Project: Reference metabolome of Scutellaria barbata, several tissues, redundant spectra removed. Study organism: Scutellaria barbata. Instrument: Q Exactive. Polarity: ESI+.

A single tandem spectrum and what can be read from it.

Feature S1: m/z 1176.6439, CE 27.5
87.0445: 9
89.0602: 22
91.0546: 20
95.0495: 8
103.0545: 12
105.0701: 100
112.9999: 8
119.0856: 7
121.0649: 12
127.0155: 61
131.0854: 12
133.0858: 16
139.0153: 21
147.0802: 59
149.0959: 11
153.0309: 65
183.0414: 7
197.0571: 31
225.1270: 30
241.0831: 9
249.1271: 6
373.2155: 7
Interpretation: Small ions: 149.0959 C10H13O+, 133.0858 C6H13O3+, 131.0854 C10H11+, 121.0649 C8H9O+, 119.0856 C9H11+, 105.0701 C8H9+, 103.0545 C8H7+, 95.0495 C6H7O+, 91.0546 C7H7+, 89.0602 C4H9O2+, 87.0445 C4H7O2+. Formula: undetermined. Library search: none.
